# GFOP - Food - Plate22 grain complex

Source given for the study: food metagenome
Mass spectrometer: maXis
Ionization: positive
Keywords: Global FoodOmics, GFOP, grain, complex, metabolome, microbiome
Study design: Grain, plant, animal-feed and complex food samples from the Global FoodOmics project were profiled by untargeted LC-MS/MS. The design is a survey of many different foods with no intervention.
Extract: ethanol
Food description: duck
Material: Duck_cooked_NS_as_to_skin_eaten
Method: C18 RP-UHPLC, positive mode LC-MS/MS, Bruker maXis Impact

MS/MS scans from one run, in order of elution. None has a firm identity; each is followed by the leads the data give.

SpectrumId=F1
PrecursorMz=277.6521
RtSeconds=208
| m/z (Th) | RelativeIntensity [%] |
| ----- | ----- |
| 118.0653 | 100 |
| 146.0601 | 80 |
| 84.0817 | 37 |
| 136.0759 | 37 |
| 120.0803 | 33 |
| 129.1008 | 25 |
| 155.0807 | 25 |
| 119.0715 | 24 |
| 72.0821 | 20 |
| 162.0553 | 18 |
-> No annotation.

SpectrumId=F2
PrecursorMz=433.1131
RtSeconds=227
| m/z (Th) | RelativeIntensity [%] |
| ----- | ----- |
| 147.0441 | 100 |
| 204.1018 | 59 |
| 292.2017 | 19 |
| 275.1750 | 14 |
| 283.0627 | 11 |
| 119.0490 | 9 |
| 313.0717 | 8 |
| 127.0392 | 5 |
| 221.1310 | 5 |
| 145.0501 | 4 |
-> Tentative composition C21H21O10+.

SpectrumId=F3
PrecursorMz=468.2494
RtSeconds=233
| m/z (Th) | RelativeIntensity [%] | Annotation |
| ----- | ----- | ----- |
| 177.0549 | 100 | C10H9O3+ |
| 147.0445 | 51 | C9H7O2+ |
| 234.1108 | 39 |  |
| 204.1013 | 31 | C12H14NO2+ |
| 145.0272 | 29 |  |
| 322.2115 | 27 | C17H28N3O3+ |
| 292.2008 | 22 |  |
| 305.1845 | 16 |  |
| 120.0806 | 15 | C8H10N+ |
| 468.2469 | 13 | precursor |
-> [M+H]+ of C26H33N3O5; a weak lead is COc1cc(C=CC(=O)NCCCCNCCCNC(=O)C=Cc2ccc(O)cc2)ccc1O or something close to it. Confidence 0.52.
Chance of each structure for C26H33N3O5 [M+H]+: COc1cc(C=CC(=O)NCCCCNCCCNC(=O)C=Cc2ccc(O)cc2)ccc1O, p=0.07 | COc1cc(C=CC(=O)NCCCNCCCCNC(=O)C=Cc2ccc(O)cc2)ccc1O, p=0.05 | COc1cc(C=CC(=O)N(CCCCN)CCCNC(=O)C=Cc2ccc(O)cc2)ccc1O, p=0.04 | COc1cc(C=CC(=O)N(CCCN)CCCCNC(=O)C=Cc2ccc(O)cc2)ccc1O, p=0.04 | COc1cc(C=CC(=O)NCCCN(CCCCN)C(=O)C=Cc2ccc(O)cc2)ccc1O, p=0.03 | not listed, p=0.77

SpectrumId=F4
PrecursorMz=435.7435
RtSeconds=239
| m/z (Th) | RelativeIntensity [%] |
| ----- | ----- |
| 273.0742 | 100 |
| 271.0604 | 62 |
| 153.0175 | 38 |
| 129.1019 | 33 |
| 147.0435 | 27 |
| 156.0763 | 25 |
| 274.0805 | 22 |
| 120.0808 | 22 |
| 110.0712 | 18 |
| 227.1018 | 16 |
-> Low-mass fragments fit 156.0763 C6H10N3O2+, 120.0808 C8H10N+, 110.0712 C5H8N3+.

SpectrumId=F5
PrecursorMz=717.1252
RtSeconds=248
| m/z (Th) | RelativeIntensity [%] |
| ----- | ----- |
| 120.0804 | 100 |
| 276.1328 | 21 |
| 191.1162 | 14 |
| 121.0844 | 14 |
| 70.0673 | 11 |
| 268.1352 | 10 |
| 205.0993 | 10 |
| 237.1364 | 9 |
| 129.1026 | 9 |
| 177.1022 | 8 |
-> Low-mass fragments fit 129.1026 C6H13N2O+, 120.0804 C8H10N+.

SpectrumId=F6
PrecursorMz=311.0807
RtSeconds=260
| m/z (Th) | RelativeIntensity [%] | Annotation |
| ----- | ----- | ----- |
| 156.0767 | 100 | C6H10N3O2+ (*Nc1cc(OC)nc(OC)n1) |
| 156.0112 | 39 | C6H6NO2S+ (*S(=O)(=O)c1ccc(N)cc1) |
| 108.0447 | 37 | C6H6NO+ |
| 311.0807 | 20 | precursor |
| 154.0613 | 12 | C6H8N3O2+ (*Nc1cc(OC)nc(OC)n1) |
| 245.1026 | 12 | C12H13N4O2+ (loss of H2O2S) |
| 92.0504 | 9 | C6H6N+ (*c1ccc(N)cc1) |
| 218.0224 | 9 | C6H8N3O4S+ (*S(=O)(=O)Nc1cc(OC)nc(OC)n1) |
| 173.0585 | 8 |  |
| 155.0690 | 8 |  |
-> Likely Sulfadimethoxine, COc1cc(NS(=O)(=O)c2ccc(N)cc2)nc(OC)n1 (C12H14N4O4S, [M+H]+). Likely class: Benzene and substituted derivatives. Confidence 0.79.
Chance of each structure for C12H14N4O4S [M+H]+: Sulfadimethoxine, COc1cc(NS(=O)(=O)c2ccc(N)cc2)nc(OC)n1, p=0.79 | sulphamoprine, COc1cc(OC)nc(NS(=O)(=O)c2ccc(N)cc2)n1, p=0.09 | Sulfadoxine, COc1ncnc(NS(=O)(=O)c2ccc(N)cc2)c1OC, p=0.05 | not listed, p=0.07

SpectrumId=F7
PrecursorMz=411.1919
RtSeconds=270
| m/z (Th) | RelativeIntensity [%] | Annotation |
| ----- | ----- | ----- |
| 177.0549 | 100 | C10H9O3+ feruloyl acylium |
| 147.0437 | 53 | C9H7O2+ coumaroyl acylium |
| 145.0288 | 40 | C9H5O2+ |
| 178.0582 | 9 |  |
| 149.0616 | 8 |  |
| 235.1460 | 8 |  |
| 218.1169 | 6 | C13H16NO2+ (*CCCCNC(=O)C=Cc1ccc(O)cc1) |
| 117.0329 | 6 | C8H5O+ |
| 409.2175 | 5 |  |
| 146.0317 | 5 |  |
-> Likely COc1cc(C=CC(=O)NCCCCNC(=O)C=Cc2ccc(O)cc2)ccc1O (C23H26N2O5, [M+H]+). Likely class: Cinnamic acids and derivatives. Confidence 0.71.
Chance of each structure for C23H26N2O5 [M+H]+: COc1cc(C=CC(=O)NCCCCNC(=O)C=Cc2ccc(O)cc2)ccc1O, p=0.71 | Coumaroyl feruloylputrescine, COc1cc(C=CC(=O)N(CCCCN)C(=O)C=Cc2ccc(O)cc2)ccc1O, p=0.04 | not listed, p=0.25

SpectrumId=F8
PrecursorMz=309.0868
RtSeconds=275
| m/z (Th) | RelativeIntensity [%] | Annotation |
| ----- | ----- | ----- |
| 263.0815 | 100 | C16H11N2O2+ (loss of CH2O2) |
| 206.0831 | 21 |  |
| 281.0955 | 11 |  |
| 235.0861 | 10 | C15H11N2O+ (loss of C2H2O3) |
| 264.0829 | 9 |  |
| 207.0905 | 7 |  |
| 205.0755 | 6 | C14H9N2+ |
| 234.0794 | 4 |  |
| 217.0767 | 4 | C15H9N2+ (loss of C2H4O4) |
| 232.0637 | 4 |  |
-> Likely Flazin, O=C(O)c1cc2c([nH]c3ccccc32)c(-c2ccc(CO)o2)n1 (C17H12N2O4, [M+H]+). Likely class: Harmala alkaloids. Confidence 0.81.
Chance of each structure for C17H12N2O4 [M+H]+: Flazin, O=C(O)c1cc2c([nH]c3ccccc32)c(-c2ccc(CO)o2)n1, p=0.81 | not listed, p=0.19

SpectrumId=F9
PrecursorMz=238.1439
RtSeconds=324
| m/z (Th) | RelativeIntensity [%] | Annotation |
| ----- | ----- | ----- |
| 178.1227 | 100 | C11H16NO+ (loss of C2H4O2) |
| 136.1121 | 28 | C9H14N+ |
| 148.0762 | 21 | C9H10NO+ (loss of C4H10O2) |
| 238.1440 | 12 | precursor |
| 109.0649 | 10 | C7H9O+ |
| 179.1263 | 8 |  |
| 119.0856 | 6 | C9H11+ |
| 150.1280 | 5 | C10H16N+ (loss of C3H4O3) |
| 137.0965 | 5 | C9H13O+ |
| 162.0926 | 4 | C10H12NO+ (loss of C3H8O2) |
-> Likely formula C13H19NO3 ([M+H]+, ion C13H20NO3+). Confidence 0.86.

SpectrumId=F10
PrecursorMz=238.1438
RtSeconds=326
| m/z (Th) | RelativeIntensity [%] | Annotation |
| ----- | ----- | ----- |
| 178.1229 | 100 | C11H16NO+ (loss of C2H4O2) |
| 136.1122 | 31 | C9H14N+ |
| 148.0748 | 20 |  |
| 179.1259 | 9 |  |
| 109.0644 | 8 | C7H9O+ |
| 238.1421 | 7 | precursor |
| 119.0850 | 6 | C9H11+ |
| 137.0958 | 5 | C9H13O+ |
| 121.0876 | 5 |  |
| 150.1299 | 5 |  |
-> Likely formula C13H19NO3 ([M+H]+, ion C13H20NO3+). Confidence 0.89.

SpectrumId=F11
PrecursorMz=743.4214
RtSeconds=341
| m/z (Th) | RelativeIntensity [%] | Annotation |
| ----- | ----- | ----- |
| 271.2419 | 100 | C20H31+ |
| 129.0551 | 85 | C6H9O3+ |
| 147.0655 | 58 | C6H11O4+ |
| 417.2997 | 57 | C26H41O4+ |
| 149.1321 | 41 | C11H17+ |
| 85.0291 | 37 | C4H5O2+ |
| 399.2896 | 34 | C26H39O3+ |
| 215.1810 | 29 |  |
| 109.1014 | 26 | C8H13+ |
| 269.2269 | 26 | C20H29+ |
-> Likely formula C38H62O14 ([M+H]+, ion C38H63O14+). Likely class: Prenol lipids. Confidence 0.77.

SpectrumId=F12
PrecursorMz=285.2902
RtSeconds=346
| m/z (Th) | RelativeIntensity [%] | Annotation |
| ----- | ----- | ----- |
| 240.2322 | 100 | C15H30NO+ (loss of C2H7N) |
| 241.2354 | 13 |  |
| 242.0544 | 11 |  |
| 183.1744 | 6 | C12H23O+ |
| 285.2900 | 5 | precursor |
| 270.0534 | 5 |  |
| 167.0322 | 3 |  |
-> Likely N-[3-(Dimethylamino)propyl]dodecanamide, CCCCCCCCCCCC(=O)NCCCN(C)C or a close isomer (C17H36N2O, [M+H]+). Likely class: Fatty Acyls. Confidence 0.89.
Chance of each structure for C17H36N2O [M+H]+: N-[3-(Dimethylamino)propyl]dodecanamide, CCCCCCCCCCCC(=O)NCCCN(C)C, p=0.89 | not listed, p=0.11

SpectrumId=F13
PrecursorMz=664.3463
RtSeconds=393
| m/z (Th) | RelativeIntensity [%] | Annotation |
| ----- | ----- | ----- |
| 361.2738 | 100 | C23H37O3+ |
| 362.2764 | 26 |  |
| 220.0376 | 17 | C7H11NO5P+ |
| 188.0930 | 10 | C8H14NO4+ |
| 203.1784 | 8 |  |
| 351.1556 | 8 | C15H28O7P+ |
| 622.0270 | 6 |  |
| 268.0580 | 5 | C8H15NO7P+ |
| 334.1443 | 5 | C21H20NO3+ |
| 119.0868 | 4 |  |
-> Likely formula C31H54NO12P ([M+H]+, ion C31H55NO12P+). Confidence 0.87.
Chance of each structure for C31H54NO12P [M+H]+: CCCCCC=CCC=CCC=CCC=CCCCC(=O)OC(CO)COP(=O)(O)OCCNCC1(O)OCC(O)C(O)C1O (in silico), p=0.15 | CCCCCC=CCC=CCC=CCC=CCCCC(=O)OCC(O)COP(=O)(O)OCCNCC1(O)OCC(O)C(O)C1O (in silico), p=0.06 | not listed, p=0.79

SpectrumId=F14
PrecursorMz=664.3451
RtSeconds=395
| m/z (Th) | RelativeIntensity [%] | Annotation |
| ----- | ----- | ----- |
| 361.2739 | 100 | C23H37O3+ |
| 362.2773 | 28 |  |
| 220.0375 | 21 | C7H11NO5P+ |
| 485.2056 | 19 |  |
| 203.1784 | 12 |  |
| 286.9905 | 11 |  |
| 269.2256 | 8 | C20H29+ |
| 622.0353 | 7 |  |
| 351.1565 | 7 | C15H28O7P+ |
| 188.0870 | 6 |  |
-> Likely formula C31H54NO12P ([M+H]+, ion C31H55NO12P+). Confidence 0.86.
Chance of each structure for C31H54NO12P [M+H]+: CCCCCC=CCC=CCC=CCC=CCCCC(=O)OC(CO)COP(=O)(O)OCCNCC1(O)OCC(O)C(O)C1O (in silico), p=0.15 | CCCCCC=CCC=CCC=CCC=CCCCC(=O)OCC(O)COP(=O)(O)OCCNCC1(O)OCC(O)C(O)C1O (in silico), p=0.06 | not listed, p=0.79

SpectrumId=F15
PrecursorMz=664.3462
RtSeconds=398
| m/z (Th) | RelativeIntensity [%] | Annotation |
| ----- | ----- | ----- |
| 361.2739 | 100 | C23H37O3+ |
| 188.0916 | 85 | C8H14NO4+ |
| 580.3028 | 58 | C30H47NO8P+ (loss of CH8O4) |
| 362.2773 | 30 |  |
| 152.0698 | 27 |  |
| 581.3059 | 24 |  |
| 562.2925 | 20 | C30H45NO7P+ |
| 122.0596 | 18 | C7H8NO+ |
| 206.1025 | 18 | C8H16NO5+ |
| 140.0705 | 16 | C7H10NO2+ |
-> Likely formula C31H54NO12P ([M+H]+, ion C31H55NO12P+). Confidence 0.81.
Chance of each structure for C31H54NO12P [M+H]+: CCCCCC=CCC=CCC=CCC=CCCCC(=O)OC(CO)COP(=O)(O)OCCNCC1(O)OCC(O)C(O)C1O (in silico), p=0.13 | CCCCCC=CCC=CCC=CCC=CCCCC(=O)OCC(O)COP(=O)(O)OCCNCC1(O)OCC(O)C(O)C1O (in silico), p=0.06 | not listed, p=0.81

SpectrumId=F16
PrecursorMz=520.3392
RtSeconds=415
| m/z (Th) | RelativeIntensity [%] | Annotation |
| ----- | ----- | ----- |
| 184.0742 | 100 | C5H15NO4P+ |
| 104.1075 | 28 | C5H14NO+ |
| 520.3395 | 24 | precursor |
| 313.2723 | 24 |  |
| 146.9813 | 23 |  |
| 459.2513 | 19 |  |
| 518.3167 | 10 |  |
| 125.0008 | 10 | C2H6O4P+ |
| 185.0785 | 8 |  |
| 314.2754 | 6 |  |
-> A weak lead: LPC 18:2, C26H50NO7P, [M+H]+. Confidence 0.54.

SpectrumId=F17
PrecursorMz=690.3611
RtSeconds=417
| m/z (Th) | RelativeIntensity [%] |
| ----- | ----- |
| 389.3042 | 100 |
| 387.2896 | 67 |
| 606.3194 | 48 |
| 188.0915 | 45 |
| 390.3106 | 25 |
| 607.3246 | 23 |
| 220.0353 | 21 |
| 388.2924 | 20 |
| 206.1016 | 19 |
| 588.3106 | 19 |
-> No annotation.

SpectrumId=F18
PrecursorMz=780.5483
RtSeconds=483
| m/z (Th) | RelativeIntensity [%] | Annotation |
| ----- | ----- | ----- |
| 184.0731 | 100 |  |
| 780.5508 | 26 | precursor |
| 146.9825 | 22 | C2H5NaO4P+ |
| 721.4769 | 17 | C39H71NaO8P+ (loss of C3H9N) |
| 597.4870 | 13 |  |
| 575.5024 | 12 |  |
| 722.4820 | 8 |  |
| 598.4837 | 7 |  |
| 185.0770 | 4 |  |
| 576.5059 | 4 |  |
-> Tentative composition C42H80NNaO8P+. Likely class: Glycerophospholipids. Confidence 0.62.

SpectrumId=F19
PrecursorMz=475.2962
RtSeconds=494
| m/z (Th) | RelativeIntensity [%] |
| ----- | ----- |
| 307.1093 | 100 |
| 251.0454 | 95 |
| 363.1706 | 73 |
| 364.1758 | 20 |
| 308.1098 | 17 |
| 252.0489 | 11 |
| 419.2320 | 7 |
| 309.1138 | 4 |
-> Tentative composition C28H44O4P+. This spectrum alone may not be enough to confirm it.

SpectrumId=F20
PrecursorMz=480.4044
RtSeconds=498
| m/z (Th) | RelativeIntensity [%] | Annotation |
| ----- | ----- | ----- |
| 480.4029 | 100 | precursor |
| 85.0286 | 15 | C4H5O2+ |
| 144.0983 | 9 |  |
| 299.0645 | 5 |  |
-> Tentative composition C29H54NO4+. Likely class: Fatty Acyls. Confidence 0.90.

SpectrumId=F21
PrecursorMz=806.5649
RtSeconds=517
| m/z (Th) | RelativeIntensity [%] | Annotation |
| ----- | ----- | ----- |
| 806.5656 | 100 | precursor |
| 146.9819 | 75 | C2H5NaO4P+ |
| 623.5023 | 66 |  |
| 747.4937 | 62 | C41H73NaO8P+ (loss of C3H9N) |
| 748.5010 | 28 | C41H74NaO8P+• |
| 624.5022 | 26 |  |
| 601.5190 | 21 |  |
| 602.5276 | 17 |  |
| 184.0736 | 11 |  |
| 86.0971 | 9 | C5H12N+ |
-> Tentative composition C44H82NNaO8P+. Likely class: Glycerophospholipids. Confidence 0.74.

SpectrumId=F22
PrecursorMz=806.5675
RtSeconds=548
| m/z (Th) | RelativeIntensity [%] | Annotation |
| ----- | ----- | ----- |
| 806.5670 | 100 |  |
| 146.9821 | 86 | C2H5NaO4P+ |
| 623.5008 | 70 |  |
| 747.4925 | 55 | C41H73NaO8P+ (loss of C3H9N) |
| 748.4987 | 34 |  |
| 624.5062 | 29 |  |
| 601.5170 | 23 | C37H70NaO4+ |
| 602.5284 | 9 |  |
| 749.4983 | 9 |  |
| 625.5082 | 7 |  |
-> Tentative composition C44H82NNaO8P+. Likely class: Glycerophospholipids. Confidence 0.74.

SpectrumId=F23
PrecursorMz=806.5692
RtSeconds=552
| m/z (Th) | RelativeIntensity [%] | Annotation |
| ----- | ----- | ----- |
| 806.5686 | 100 | precursor |
| 146.9813 | 74 | C2H5NaO4P+ |
| 747.4927 | 64 | C41H73NaO8P+ (loss of C3H9N) |
| 623.5016 | 61 |  |
| 601.5210 | 33 | C39H69O4+ |
| 624.5072 | 29 |  |
| 748.4934 | 24 |  |
| 602.5239 | 12 |  |
| 86.0983 | 9 |  |
| 184.0721 | 8 |  |
-> Tentative composition C44H82NNaO8P+. Likely class: Glycerophospholipids. Confidence 0.74.

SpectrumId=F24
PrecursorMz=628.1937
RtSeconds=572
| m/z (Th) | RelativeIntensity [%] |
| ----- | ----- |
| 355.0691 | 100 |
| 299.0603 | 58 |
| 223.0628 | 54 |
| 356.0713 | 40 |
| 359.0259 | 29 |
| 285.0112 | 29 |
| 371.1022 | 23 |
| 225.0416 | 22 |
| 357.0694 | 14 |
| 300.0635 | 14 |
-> Reads as siloxane background ion. Confidence 0.95.

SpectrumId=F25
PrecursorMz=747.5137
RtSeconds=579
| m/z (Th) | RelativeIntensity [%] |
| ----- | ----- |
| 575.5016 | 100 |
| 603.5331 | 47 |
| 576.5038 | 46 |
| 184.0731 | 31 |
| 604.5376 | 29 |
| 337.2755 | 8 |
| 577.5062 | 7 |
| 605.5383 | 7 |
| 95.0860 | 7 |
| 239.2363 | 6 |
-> Low-mass fragments fit 95.0860 C7H11+.

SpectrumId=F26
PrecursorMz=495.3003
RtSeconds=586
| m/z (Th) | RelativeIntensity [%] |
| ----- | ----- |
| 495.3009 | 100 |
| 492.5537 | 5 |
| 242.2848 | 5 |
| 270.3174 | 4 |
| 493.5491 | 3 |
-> Composition C29H45NaO3P+; not identified further. Another ion of the same compound would help confirm this.

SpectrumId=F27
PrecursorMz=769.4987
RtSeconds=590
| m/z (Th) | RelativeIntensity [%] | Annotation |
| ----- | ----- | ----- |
| 195.0024 | 100 | C3H9NaO6P+ |
| 769.4938 | 32 | precursor |
| 629.5518 | 21 | C39H74NaO4+ |
| 184.0732 | 21 | C9H12O4+• |
| 575.5015 | 21 |  |
| 597.4935 | 10 |  |
| 630.5574 | 9 |  |
| 576.5084 | 6 |  |
| 598.4852 | 5 |  |
| 601.5146 | 5 |  |
-> Likely formula C40H75O10P ([M+Na]+, ion C40H75NaO10P+). Likely class: Glycerophospholipids. Confidence 0.85.

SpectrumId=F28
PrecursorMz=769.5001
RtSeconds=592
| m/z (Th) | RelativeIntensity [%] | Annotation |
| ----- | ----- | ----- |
| 195.0032 | 100 | C3H9NaO6P+ |
| 184.0721 | 28 |  |
| 769.4993 | 24 | precursor |
| 575.5032 | 19 |  |
| 629.5468 | 19 | C39H74NaO4+ |
| 601.5182 | 10 |  |
| 597.4904 | 10 | C39H65O4+ |
| 576.5107 | 8 |  |
| 630.5504 | 6 |  |
| 176.9915 | 5 |  |
-> Likely formula C40H75O10P ([M+Na]+, ion C40H75NaO10P+). Likely class: Glycerophospholipids. Confidence 0.85.

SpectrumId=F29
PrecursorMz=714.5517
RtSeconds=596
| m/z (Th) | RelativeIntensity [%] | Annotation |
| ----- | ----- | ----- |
| 262.2522 | 100 | C18H32N+ |
| 516.4763 | 25 |  |
| 263.2538 | 21 |  |
| 575.5016 | 18 | C37H67O4+ |
| 250.2526 | 12 | C17H32N+ |
| 534.4903 | 12 | C34H64NO3+ |
| 576.5015 | 9 | C36H66NO4+ |
| 535.4897 | 8 | C38H63O+ |
| 280.2634 | 8 | C18H34NO+ |
| 577.5224 | 8 | C37H69O4+ |
-> A weak lead: HexCer 34:2;O3, C40H75NO9, [M+H]+. Confidence 0.52.

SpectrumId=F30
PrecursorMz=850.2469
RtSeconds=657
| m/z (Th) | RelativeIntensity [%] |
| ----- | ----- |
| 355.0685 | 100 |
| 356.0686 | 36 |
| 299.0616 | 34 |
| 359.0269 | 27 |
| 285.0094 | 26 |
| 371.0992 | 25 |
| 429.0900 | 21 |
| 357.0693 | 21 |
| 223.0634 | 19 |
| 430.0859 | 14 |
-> Reads as siloxane background ion. Confidence 0.95.

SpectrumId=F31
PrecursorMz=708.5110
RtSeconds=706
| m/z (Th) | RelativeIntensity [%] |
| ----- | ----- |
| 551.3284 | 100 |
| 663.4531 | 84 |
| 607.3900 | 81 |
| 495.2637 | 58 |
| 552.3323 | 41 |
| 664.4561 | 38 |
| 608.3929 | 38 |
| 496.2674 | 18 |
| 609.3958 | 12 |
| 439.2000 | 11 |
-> Mass differences fit C2H7N to 663.4531. Ranked ion formulas (unconfirmed): C37H76NO7P2+ (66% of fragment height).

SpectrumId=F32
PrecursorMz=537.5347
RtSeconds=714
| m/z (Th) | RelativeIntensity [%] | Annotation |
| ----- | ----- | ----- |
| 282.2787 | 100 | C18H36NO+ |
| 283.2831 | 23 |  |
| 299.3044 | 21 |  |
| 281.2948 | 13 | C18H37N2+ |
| 300.3081 | 7 |  |
| 537.5336 | 5 | precursor |
-> [M+H]+ of C34H68N2O2; a weak lead is N-[2-(hexadecanoylamino)ethyl]hexadecanamide, CCCCCCCCCCCCCCCC(=O)NCCNC(=O)CCCCCCCCCCCCCCC or something close to it. Likely class: Fatty Acyls. A better scan would help confirm this. Confidence 0.60.
Chance of each structure for C34H68N2O2 [M+H]+: N-[2-(hexadecanoylamino)ethyl]hexadecanamide, CCCCCCCCCCCCCCCC(=O)NCCNC(=O)CCCCCCCCCCCCCCC, p=0.60 | not listed, p=0.40

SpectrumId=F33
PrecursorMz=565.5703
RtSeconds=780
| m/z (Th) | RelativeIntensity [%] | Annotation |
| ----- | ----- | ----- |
| 282.2784 | 100 | C18H36NO+ |
| 310.3101 | 98 | C20H40NO+ |
| 327.3376 | 32 | C20H43N2O+ |
| 283.2833 | 28 |  |
| 311.3125 | 24 |  |
| 299.3056 | 14 | C18H39N2O+ |
| 309.3298 | 14 |  |
| 563.3766 | 12 |  |
| 281.2924 | 11 |  |
| 565.5685 | 10 | precursor |
-> Likely N-[2-(hexadecanoylamino)ethyl]octadecanamide, CCCCCCCCCCCCCCCCCC(=O)NCCNC(=O)CCCCCCCCCCCCCCC or a close isomer (C36H72N2O2, [M+H]+). Likely class: Fatty Acyls. Confidence 0.73.
Chance of each structure for C36H72N2O2 [M+H]+: N-[2-(hexadecanoylamino)ethyl]octadecanamide, CCCCCCCCCCCCCCCCCC(=O)NCCNC(=O)CCCCCCCCCCCCCCC, p=0.73 | not listed, p=0.27

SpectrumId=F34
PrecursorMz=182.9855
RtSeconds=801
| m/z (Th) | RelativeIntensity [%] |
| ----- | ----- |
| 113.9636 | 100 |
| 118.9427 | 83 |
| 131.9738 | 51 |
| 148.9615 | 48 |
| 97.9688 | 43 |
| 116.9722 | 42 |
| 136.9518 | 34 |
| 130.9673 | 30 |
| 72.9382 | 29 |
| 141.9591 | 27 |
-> Reads as inorganic or metal-containing ion. Confidence 0.80.
